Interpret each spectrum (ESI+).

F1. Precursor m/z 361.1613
dominant	138.0551 [C7H8NO2+]
intermediate	116.0707 [C5H10NO2+]; 126.0551 [C6H8NO2+]; 144.0656 [C6H10NO3+]; 168.0654 [C8H10NO3+ (loss of C7H15NO5)]; 176.0919 [C7H14NO4+ (loss of C8H11NO4)]; 186.0763 [C8H12NO4+ (loss of C7H13NO4)]; 343.1259 [C15H21NO8+•]
minor	84.0445 [C4H6NO+]; 95.0492 [C6H7O+]; 97.0648 [C6H9O+]; 98.0601 [C5H8NO+]; 104.0704 [C4H10NO2+]; 109.0651 [C7H9O+]; 173.0960 [C12H13O+ (loss of C3H12N2O7)]; 315.1265; 329.1145; 343.1631
Identity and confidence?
Tentative composition C15H25N2O8+. Estimated probability 0.62. RT = 3.8 min.
Possible structures (probability): COC(=O)C(C)NC(=O)C(C)OC1C(O)C2COC(O2)C1NC(C)=O as [M+H]+ (in silico), p=9%; COC(=O)C(C)NC(=O)C(C)OC1C(O)C(CO)OC(O)C1NC(C)=O as [M+H-H2O]+ (in silico), p=4%; none of these, p=87%

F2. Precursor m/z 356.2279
dominant	103.0754 [C5H11O2+]; 117.0547 [C5H9O3+]; 140.1070 [C8H14NO+]; 147.1016 [C7H15O3+]
intermediate	93.0699 [C7H9+]; 117.0910 [C6H13O2+]; 129.0466; 143.0259; 217.0632; 321.1337; 339.1437
minor	89.0598 [C4H9O2+]; 161.0809 [C7H13O4+ (loss of C8H21NO4)]; 161.1173 [C8H17O3+ (loss of C7H17NO5)]; 275.1282; 293.1379; 303.1231; 338.1609
Best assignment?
Tentative composition C15H34NO8+. Estimated probability 0.59. RT = 5.2 min

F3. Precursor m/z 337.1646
dominant	117.0547 [C5H9O3+]; 128.0705; 156.0655; 157.1011 [C12H13+ (loss of C6H12O6)]; 159.1168 [C12H15+ (loss of C6H10O6)]; 171.1168 [C13H15+ (loss of C5H10O6)]; 173.0961 [C12H13O+ (loss of C6H12O5)]; 213.1274 [C15H17O+ (loss of C3H8O5)]; 217.1223 [C14H17O2+ (loss of C4H8O4)]; 231.1378 [C15H19O2+ (loss of C3H6O4)]; 245.1539 [C16H21O2+ (loss of C2H4O4)]; 259.1332 [C16H19O3+ (loss of C2H6O3)]; 273.1487 [C17H21O3+ (loss of CH2O2 + H2O)]; 277.1143; 291.1593 [C17H23O4+ (loss of CH2O2)]; 301.1437 [C18H21O4+ (loss of 2 H2O)]; 319.1543 [C18H23O5+ (loss of H2O)]; 337.1660 [precursor]
Identity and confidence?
Ion C18H25O6+, likely [M+H]+ of C18H24O6; structure open. Estimated probability 0.88. RT = 6.2 min

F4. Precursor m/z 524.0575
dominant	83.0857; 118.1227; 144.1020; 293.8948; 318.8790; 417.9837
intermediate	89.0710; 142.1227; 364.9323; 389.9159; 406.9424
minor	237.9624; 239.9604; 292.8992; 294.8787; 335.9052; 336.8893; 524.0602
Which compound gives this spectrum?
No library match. Formula: undetermined. By mass alone: 144.1020 C7H14NO2+, 142.1227 C8H16NO+, 118.1227 C6H16NO+, 89.0710 C3H9N2O+, 83.0857 C6H11+. RT = 6.3 min

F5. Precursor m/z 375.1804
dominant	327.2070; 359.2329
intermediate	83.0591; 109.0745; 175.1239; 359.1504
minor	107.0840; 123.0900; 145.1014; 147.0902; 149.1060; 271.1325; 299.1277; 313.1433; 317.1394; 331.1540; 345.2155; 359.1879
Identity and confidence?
Tentative composition C21H27O6+. Some main peaks are unassigned, so the spectrum may be mixed. RT = 6.5 min

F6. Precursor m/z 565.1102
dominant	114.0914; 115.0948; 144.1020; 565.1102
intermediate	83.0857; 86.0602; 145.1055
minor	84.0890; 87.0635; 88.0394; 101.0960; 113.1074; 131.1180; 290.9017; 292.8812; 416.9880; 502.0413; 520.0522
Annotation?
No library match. Formula: undetermined. By mass alone: 144.1020 C7H14NO2+, 114.0914 C6H12NO+, 86.0602 C4H8NO+, 83.0857 C6H11+. RT = 6.5 min

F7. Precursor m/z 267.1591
dominant	183.0653 [C9H11O4+ (loss of C6H12)]; 225.0759
intermediate	109.1013 [C8H13+ (loss of C7H10O4)]; 111.0441 [C6H7O2+ (loss of C9H16O2)]; 119.0856 [C9H11+ (loss of C6H12O4)]; 145.1014 [C11H13+ (loss of C4H10O4)]; 147.0805 [C10H11O+ (loss of C5H12O3)]; 161.0963 [C11H13O+ (loss of C4H10O3)]; 165.0548 [C9H9O3+ (loss of C6H14O)]; 173.0962 [C12H13O+ (loss of C3H10O3)]; 175.0755; 189.0910 [C12H13O2+ (loss of C3H10O2)]; 189.1274 [C13H17O+ (loss of C2H6O3)]; 191.1066 [C12H15O2+ (loss of C3H8O2)]; 207.1015 [C12H15O3+ (loss of C3H8O)]; 207.1378 [C13H19O2+ (loss of C2H4O2)]; 209.1173 [C12H17O3+ (loss of C3H6O)]; 249.1488 [C15H21O3+ (loss of H2O)]
Annotation?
Composition C15H23O4+; not identified further. A better scan would help confirm this. Estimated probability 0.98. RT = 6.7 min

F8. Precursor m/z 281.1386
dominant	107.0856 [C8H11+ (loss of C7H10O5)]; 119.0857 [C9H11+ (loss of C6H10O5)]; 133.1013 [C10H13+ (loss of C5H8O5)]; 147.1170 [C11H15+ (loss of C4H6O5)]; 161.0962 [C11H13O+ (loss of C4H8O4)]; 175.1119 [C12H15O+ (loss of C3H6O4)]; 189.0911 [C12H13O2+ (loss of C3H8O3)]; 189.1274 [C13H17O+ (loss of C2H4O4)]; 203.1068 [C13H15O2+ (loss of C2H6O3)]; 203.1432 [C14H19O+ (loss of CH2O4)]; 207.1012 [C12H15O3+ (loss of C3H6O2)]; 217.1226 [C14H17O2+ (loss of CH2O2 + H2O)]; 221.1167 [C13H17O3+ (loss of C2H4O2)]; 235.1327 [C14H19O3+ (loss of CH2O2)]; 249.1139; 263.1283 [C15H19O4+ (loss of H2O)]; 263.1648; 281.1388 [precursor]
What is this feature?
Ion C15H21O5+, likely [M+H]+ of C15H20O5; structure open. A better scan would help confirm this. Estimated probability 0.81. RT = 6.9 min

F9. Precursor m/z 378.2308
dominant	111.1169 [C8H15+]; 119.0163 [C4H7O2S+]; 247.1365 [C12H23O3S+ (loss of C6H13NO2)]; 378.2315 [precursor]
intermediate	86.9901 [C3H3OS+]; 129.1275 [C8H17O+]; 148.0426 [C5H10NO2S+]; 161.0991 [C8H17OS+]; 361.1650
minor	114.0553 [C5H8NO2+]; 216.1250; 258.1536; 276.1638 [C13H26NO3S+ (loss of C5H10O2)]; 315.1603; 343.1544; 346.1671; 350.2124; 360.1844
Which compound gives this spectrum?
Tentative composition C18H36NO5S+. Estimated probability 0.53. RT = 7.1 min

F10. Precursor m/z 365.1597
dominant	107.0856 [C8H11+]; 145.1013 [C11H13+]; 157.1013 [C12H13+]; 171.1168 [C13H15+ (loss of C6H10O7)]; 180.1022; 199.1120 [C14H15O+ (loss of C5H10O6)]; 256.2143; 287.1283 [C17H19O4+ (loss of C2H6O3)]; 287.1645 [C18H23O3+ (loss of CH2O4)]; 301.1441 [C18H21O4+ (loss of CH2O2 + H2O)]; 301.1799; 319.1540 [C18H23O5+ (loss of CH2O2)]; 329.1750; 330.2513; 347.1484 [C19H23O6+ (loss of H2O)]; 347.1860; 347.2777; 365.1580 [precursor]
What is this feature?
Tentative composition C19H25O7+. Estimated probability 0.85. RT = 7.1 min

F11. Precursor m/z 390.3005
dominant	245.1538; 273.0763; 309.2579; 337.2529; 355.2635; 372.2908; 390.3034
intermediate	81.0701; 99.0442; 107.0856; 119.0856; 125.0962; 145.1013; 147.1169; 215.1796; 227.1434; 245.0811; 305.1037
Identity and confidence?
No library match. Formula: undetermined. Losses from the precursor: H2O to 372.2908, H2O + NH3 to 355.2635. By mass alone: 147.1169 C11H15+, 145.1013 C11H13+, 125.0962 C8H13O+, 119.0856 C9H11+, 107.0856 C8H11+, 99.0442 C5H7O2+, 81.0701 C6H9+. RT = 7.3 min

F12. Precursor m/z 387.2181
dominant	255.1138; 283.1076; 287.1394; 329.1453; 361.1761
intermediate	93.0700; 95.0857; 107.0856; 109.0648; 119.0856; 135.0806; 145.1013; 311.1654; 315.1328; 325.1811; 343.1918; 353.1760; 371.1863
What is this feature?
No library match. Formula: undetermined. By mass alone: 145.1013 C11H13+, 135.0806 C9H11O+, 119.0856 C9H11+, 109.0648 C7H9O+, 107.0856 C8H11+, 95.0857 C7H11+, 93.0700 C7H9+. RT = 7.7 min

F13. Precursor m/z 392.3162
dominant	357.2792 [C24H37O2+ (loss of H2O + NH3)]; 374.3058 [C24H40NO2+ (loss of H2O)]
intermediate	81.0686; 95.0839; 107.0839; 109.0995; 113.0580; 121.0994; 133.0994; 135.1169 [C10H15+]; 147.1170 [C11H15+]; 149.1327 [C11H17+]; 161.1326 [C12H17+]; 215.1796 [C16H23+ (loss of C8H19NO3)]; 247.1693 [C16H23O2+ (loss of C8H19NO)]; 392.3160 [precursor]
minor	175.1482 [C13H19+]; 261.1856 [C17H25O2+ (loss of C7H17NO)]
Which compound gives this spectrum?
[M+H]+ of C24H41NO3; a weak lead is CC(CCC(=O)O)C1CCC2C3C(O)CC4CC(N)CCC4(C)C3CCC12C or something close to it. Class: Steroids and steroid derivatives. Estimated probability 0.51. RT = 8.0 min.
Possible structures for C24H41NO3 [M+H]+ (probability): CC(CCC(=O)O)C1CCC2C3C(O)CC4CC(N)CCC4(C)C3CCC12C, p=12%; CC(CCC(=O)O)C1CCC2C3CCC4CC(N)CCC4(C)C3CC(O)C12C, p=8%; none of these, p=80%

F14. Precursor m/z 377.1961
dominant	81.0701 [C6H9+]; 107.0858 [C8H11+]; 119.0857 [C9H11+]; 135.0805 [C9H11O+]; 145.1013 [C11H13+]; 171.1170 [C13H15+]; 271.1694 [C18H23O2+ (loss of C3H6O4)]; 281.1540 [C19H21O2+ (loss of C2H8O4)]; 285.1491 [C18H21O3+ (loss of C3H8O3)]; 296.0991; 299.1282 [C18H19O4+ (loss of C3H10O2)]; 299.1646 [C19H23O3+ (loss of C2H6O3)]; 313.1801 [C20H25O3+ (loss of CH2O2 + H2O)]; 317.1756 [C19H25O4+ (loss of C2H4O2)]; 327.1597 [C20H23O4+ (loss of CH6O2)]; 331.1907 [C20H27O4+ (loss of CH2O2)]; 359.1859 [C21H27O5+ (loss of H2O)]; 377.1955 [precursor]
Best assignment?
Ion C21H29O6+, likely [M+H]+ of C21H28O6; structure open. Estimated probability 0.83. RT = 8.1 min

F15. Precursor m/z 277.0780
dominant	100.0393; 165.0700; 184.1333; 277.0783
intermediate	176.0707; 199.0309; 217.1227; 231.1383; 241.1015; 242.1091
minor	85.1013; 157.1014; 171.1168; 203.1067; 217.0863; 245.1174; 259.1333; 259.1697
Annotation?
Tentative composition C19H14Cl+. RT = 8.2 min

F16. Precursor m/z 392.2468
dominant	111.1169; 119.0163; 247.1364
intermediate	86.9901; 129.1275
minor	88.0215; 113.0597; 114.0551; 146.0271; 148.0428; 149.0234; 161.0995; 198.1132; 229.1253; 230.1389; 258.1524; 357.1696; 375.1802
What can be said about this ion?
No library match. Formula candidates: C19H38NO5S+, score 0.83. Top candidate: [M+H]+ of C19H37NO5S. Assuming C19H38NO5S+: peaks explained: 247.1364 C12H23O3S+, 230.1389 C11H20NO4+, 198.1132 C10H16NO3+, 161.0995 C8H17OS+, 149.0234 C8H5O3+, 148.0428 C5H10NO2S+, 129.1275 C8H17O+, 119.0163 C4H7O2S+, 114.0551 C5H8NO2+, 113.0597 C6H9O2+, 111.1169 C8H15+, 86.9901 C3H3OS+. RT = 8.2 min

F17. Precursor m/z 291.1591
dominant	171.1169 [C13H15+ (loss of C4H8O4)]; 231.1380 [C15H19O2+ (loss of C2H4O2)]; 245.1538 [C16H21O2+ (loss of CH2O2)]; 273.1487 [C17H21O3+ (loss of H2O)]; 273.1850; 291.1586 [precursor]
intermediate	107.0855 [C8H11+ (loss of C9H12O4)]; 135.0806 [C9H11O+ (loss of C8H12O3)]; 143.0857 [C11H11+ (loss of C6H12O4)]; 145.1013 [C11H13+ (loss of C6H10O4)]; 157.1013 [C12H13+ (loss of C5H10O4)]; 159.1170 [C12H15+ (loss of C5H8O4)]; 185.1324 [C14H17+ (loss of C3H6O4)]; 189.1275 [C13H17O+ (loss of C4H6O3)]; 213.1277 [C15H17O+ (loss of C2H6O3)]; 217.1225 [C14H17O2+ (loss of C3H6O2)]; 231.1017 [C14H15O3+ (loss of C3H8O)]; 259.1335 [C16H19O3+ (loss of CH4O)]
Best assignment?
Composition C17H23O4+; not identified further. Estimated probability 0.99. RT = 8.2 min

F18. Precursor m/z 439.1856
dominant	323.1394 [C19H19N2O3+ (loss of C5H8O3)]; 365.1502 [C21H21N2O4+ (loss of C3H6O2)]; 397.1762 [C22H25N2O5+ (loss of C2H2O)]; 439.1869 [precursor]
intermediate	95.0855 [C7H11+]; 107.0857 [C8H11+]; 305.1293 [C19H17N2O2+ (loss of C5H10O4)]; 311.1369 [C15H21NO6+•]; 337.1548 [C20H21N2O3+ (loss of C4H6O3)]; 347.1425; 361.1562 [C22H21N2O3+ (loss of C2H6O3)]; 407.1598 [C23H23N2O5+ (loss of CH4O)]; 421.1732
minor	119.0855 [C9H11+]; 157.1013 [C12H13+]; 159.1168 [C12H15+]; 243.1161 [C19H15+ (loss of C5H12N2O6)]; 389.1509 [C23H21N2O4+ (loss of CH6O2)]
What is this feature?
Ion C24H27N2O6+, likely [M+H]+ of C24H26N2O6; structure open. Estimated probability 0.90. RT = 8.5 min

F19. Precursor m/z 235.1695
dominant	105.0700 [C8H9+ (loss of C7H14O2)]; 107.0856 [C8H11+ (loss of C7H12O2)]; 119.0856 [C9H11+ (loss of C6H12O2)]; 121.1012 [C9H13+ (loss of C6H10O2)]; 133.1012 [C10H13+ (loss of C5H10O2)]; 147.1169 [C11H15+ (loss of C4H8O2)]; 161.0962 [C11H13O+ (loss of C4H10O)]; 161.1327 [C12H17+ (loss of C3H6O2)]; 175.0755; 175.1118 [C12H15O+ (loss of C3H8O)]; 175.1482 [C13H19+ (loss of C2H4O2)]; 193.0860; 217.1588 [C15H21O+ (loss of H2O)]; 235.1692 [precursor]
intermediate	81.0701 [C6H9+ (loss of C9H14O2)]; 93.0699 [C7H9+ (loss of C8H14O2)]; 95.0856 [C7H11+ (loss of C8H12O2)]; 199.1484 [C15H19+ (loss of 2 H2O)]
What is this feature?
Composition C15H23O2+; not identified further. Estimated probability 1.00. RT = 9.0 min

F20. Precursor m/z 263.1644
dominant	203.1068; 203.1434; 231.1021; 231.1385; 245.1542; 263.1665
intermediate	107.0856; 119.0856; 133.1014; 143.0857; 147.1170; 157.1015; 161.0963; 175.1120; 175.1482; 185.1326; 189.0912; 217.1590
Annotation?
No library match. Formula: undetermined. Losses from the precursor: H2O to 245.1542, CH4O to 231.1385, CH2O2 to 217.1590, C2H4O2 to 203.1434. By mass alone: 157.1015 C12H13+, 147.1170 C11H15+, 143.0857 C11H11+, 133.1014 C10H13+, 119.0856 C9H11+, 107.0856 C8H11+. RT = 9.3 min

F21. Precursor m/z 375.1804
dominant	95.0857 [C7H11+]; 357.2059; 375.1783 [precursor]
intermediate	81.0700 [C6H9+]; 93.0699 [C7H9+]; 105.0700 [C8H9+]; 107.0856 [C8H11+]; 109.1013 [C8H13+]; 119.0856 [C9H11+]; 121.1013 [C9H13+]; 133.1013 [C10H13+]; 145.1013 [C11H13+]; 147.1170 [C11H15+]; 159.1169 [C12H15+]; 297.1489 [C19H21O3+ (loss of C2H6O3)]; 297.1853 [C20H25O2+ (loss of CH2O4)]; 315.1596 [C19H23O4+ (loss of C2H4O2)]; 343.1914
Identity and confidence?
Tentative composition C21H27O6+. Estimated probability 0.65. RT = 9.5 min

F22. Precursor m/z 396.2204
dominant	96.0808 [C6H10N+]; 118.0322 [C4H8NOS+]; 136.0428 [C4H10NO2S+]; 145.0860 [C7H13O3+]; 178.0533 [C6H12NO3S+]; 219.1746 [C15H23O+ (loss of C6H11NO3S)]
intermediate	76.0218 [C2H6NS+]; 93.0700 [C7H9+]; 94.0651 [C6H8N+]; 107.0856 [C8H11+]; 121.0649 [C8H9O+]; 121.1012 [C9H13+]; 136.0758 [C8H10NO+]; 144.0655 [C6H10NO3+]; 146.0270 [C5H8NO2S+]; 160.0427 [C6H10NO2S+]; 251.1464 [C15H23OS+ (loss of C6H11NO3)]; 378.2806
What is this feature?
Ion C21H34NO4S+, likely [M+H]+ of C21H33NO4S; structure open. Estimated probability 0.87. RT = 10.0 min

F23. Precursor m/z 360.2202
dominant	91.0543 [C7H7+]; 148.0427 [C5H10NO2S+]; 268.3000
intermediate	88.0216 [C3H6NS+]; 111.1169 [C8H15+]; 150.0585 [C5H12NO2S+]; 258.1524 [C13H24NO2S+ (loss of C5H10O2)]; 276.1629 [C13H26NO3S+ (loss of C5H8O)]; 360.2207 [precursor]
minor	114.0550 [C5H8NO2+]; 119.0162 [C4H7O2S+]; 146.0270 [C5H8NO2S+]; 159.0838 [C8H15OS+]; 230.0844 [C10H16NO3S+ (loss of C8H18O)]; 232.0757; 247.1352; 311.1639; 329.1754
Annotation?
Ion C18H34NO4S+, likely [M+H]+ of C18H33NO4S; structure open. Estimated probability 0.82. RT = 10.2 min

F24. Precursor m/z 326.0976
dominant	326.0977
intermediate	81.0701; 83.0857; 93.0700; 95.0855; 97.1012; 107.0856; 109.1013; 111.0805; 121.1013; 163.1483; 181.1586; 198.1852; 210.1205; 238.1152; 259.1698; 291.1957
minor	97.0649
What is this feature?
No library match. Formula: undetermined. By mass alone: 121.1013 C9H13+, 111.0805 C7H11O+, 109.1013 C8H13+, 107.0856 C8H11+, 97.1012 C7H13+, 97.0649 C6H9O+, 95.0855 C7H11+, 93.0700 C7H9+, 83.0857 C6H11+, 81.0701 C6H9+. RT = 10.2 min

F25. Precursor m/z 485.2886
dominant	313.2739 [C19H37O3+ (loss of C3H9O6P)]
intermediate	95.0856 [C7H11+]; 109.1013 [C8H13+]
minor	81.0701 [C6H9+]; 83.0857 [C6H11+]; 85.1013 [C6H13+]; 93.0700 [C7H9+]; 97.1012 [C7H13+]; 105.0700 [C8H9+]; 107.0856 [C8H11+]; 109.0650 [C7H9O+]; 119.0856 [C9H11+]; 121.1012 [C9H13+]; 123.1169 [C9H15+]; 133.1012 [C10H13+]; 145.1013 [C11H13+]; 147.1170 [C11H15+]; 159.1169 [C12H15+]
Identity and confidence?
Likely the lipid LPG 16:0 (C22H45O9P, [M+H]+). Estimated probability 0.83. RT = 10.2 min

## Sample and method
Source given for the study: environmental samples
Mass spectrometer: Q Exactive
Material: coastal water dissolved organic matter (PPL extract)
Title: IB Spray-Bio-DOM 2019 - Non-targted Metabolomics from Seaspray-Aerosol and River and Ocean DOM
